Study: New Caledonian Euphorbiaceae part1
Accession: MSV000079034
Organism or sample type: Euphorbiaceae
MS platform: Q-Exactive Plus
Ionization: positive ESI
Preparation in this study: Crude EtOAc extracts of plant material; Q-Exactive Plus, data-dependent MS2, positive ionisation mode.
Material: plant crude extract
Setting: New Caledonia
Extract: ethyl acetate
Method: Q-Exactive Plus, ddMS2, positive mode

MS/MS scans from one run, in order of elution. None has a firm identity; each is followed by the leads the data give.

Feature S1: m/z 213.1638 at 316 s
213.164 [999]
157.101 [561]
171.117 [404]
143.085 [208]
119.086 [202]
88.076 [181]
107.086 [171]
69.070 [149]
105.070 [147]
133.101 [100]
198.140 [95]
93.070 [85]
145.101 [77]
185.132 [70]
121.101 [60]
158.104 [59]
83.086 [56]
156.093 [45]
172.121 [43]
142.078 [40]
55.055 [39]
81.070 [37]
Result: Small ions: 171.117 C13H15+, 157.101 C12H13+, 145.101 C11H13+, 143.085 C11H11+, 133.101 C10H13+, 119.086 C9H11+, 107.086 C8H11+, 105.070 C8H9+, 93.070 C7H9+, 83.086 C6H11+, 81.070 C6H9+, 69.070 C5H9+.

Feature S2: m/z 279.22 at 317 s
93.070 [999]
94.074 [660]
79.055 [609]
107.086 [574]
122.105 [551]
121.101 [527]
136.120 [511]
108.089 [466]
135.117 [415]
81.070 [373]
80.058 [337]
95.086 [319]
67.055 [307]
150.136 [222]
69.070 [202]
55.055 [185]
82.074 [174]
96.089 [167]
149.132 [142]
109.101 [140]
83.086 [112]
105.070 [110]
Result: Small ions: 79.055 C6H7+, 69.070 C5H9+.

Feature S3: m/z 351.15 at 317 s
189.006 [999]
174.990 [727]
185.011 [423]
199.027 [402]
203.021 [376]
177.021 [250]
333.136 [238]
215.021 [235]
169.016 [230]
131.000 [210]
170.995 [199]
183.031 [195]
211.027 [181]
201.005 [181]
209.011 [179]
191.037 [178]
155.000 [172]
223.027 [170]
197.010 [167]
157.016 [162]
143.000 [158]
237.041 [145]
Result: Likely nickel adduct ion: NiC15H33O3S+. (p = 0.80)

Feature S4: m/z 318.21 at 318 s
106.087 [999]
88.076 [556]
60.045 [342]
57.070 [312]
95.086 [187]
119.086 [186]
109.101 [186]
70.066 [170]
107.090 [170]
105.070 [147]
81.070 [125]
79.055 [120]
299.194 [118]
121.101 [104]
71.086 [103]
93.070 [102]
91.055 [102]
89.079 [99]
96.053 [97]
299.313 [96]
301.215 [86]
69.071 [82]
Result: Small ions: 109.101 C8H13+, 106.087 C4H12NO2+, 105.070 C8H9+, 95.086 C7H11+, 93.070 C7H9+, 91.055 C7H7+, 88.076 C4H10NO+, 81.070 C6H9+, 79.055 C6H7+, 57.070 C4H9+.

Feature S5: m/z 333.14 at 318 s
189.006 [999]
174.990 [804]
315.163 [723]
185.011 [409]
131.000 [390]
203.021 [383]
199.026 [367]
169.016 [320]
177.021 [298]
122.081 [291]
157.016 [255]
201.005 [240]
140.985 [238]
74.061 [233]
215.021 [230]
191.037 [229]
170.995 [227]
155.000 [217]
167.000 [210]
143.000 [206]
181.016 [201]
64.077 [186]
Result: Small ions: 122.081 C4H12NO3+, 74.061 C3H8NO+.

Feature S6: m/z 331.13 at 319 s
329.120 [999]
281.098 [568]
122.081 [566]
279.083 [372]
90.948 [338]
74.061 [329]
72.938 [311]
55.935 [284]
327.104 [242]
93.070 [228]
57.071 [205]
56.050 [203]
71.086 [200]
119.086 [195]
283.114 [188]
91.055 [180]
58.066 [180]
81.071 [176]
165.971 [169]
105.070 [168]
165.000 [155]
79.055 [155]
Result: Small ions: 122.081 C4H12NO3+, 119.086 C9H11+, 105.070 C8H9+, 93.070 C7H9+, 91.055 C7H7+, 79.055 C6H7+, 74.061 C3H8NO+, 71.086 C5H11+. Often a marker: 91.055 (benzyl or tropylium); isomers are possible.

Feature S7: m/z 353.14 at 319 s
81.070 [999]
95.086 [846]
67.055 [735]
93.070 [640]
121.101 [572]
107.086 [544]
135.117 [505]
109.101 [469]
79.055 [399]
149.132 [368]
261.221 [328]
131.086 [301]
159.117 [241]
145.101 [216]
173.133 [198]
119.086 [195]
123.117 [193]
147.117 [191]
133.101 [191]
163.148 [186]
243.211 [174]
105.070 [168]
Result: Small ions: 173.133 C13H17+, 163.148 C12H19+, 159.117 C12H15+, 149.132 C11H17+, 147.117 C11H15+, 145.101 C11H13+, 135.117 C10H15+, 133.101 C10H13+, 131.086 C10H11+, 123.117 C9H15+, 119.086 C9H11+, 109.101 C8H13+, 107.086 C8H11+, 105.070 C8H9+, 95.086 C7H11+, 93.070 C7H9+, 81.070 C6H9+, 79.055 C6H7+.

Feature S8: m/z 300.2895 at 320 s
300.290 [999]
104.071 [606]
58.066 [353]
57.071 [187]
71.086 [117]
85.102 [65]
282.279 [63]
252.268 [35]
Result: Small ions: 104.071 C4H10NO2+, 85.102 C6H13+, 71.086 C5H11+.
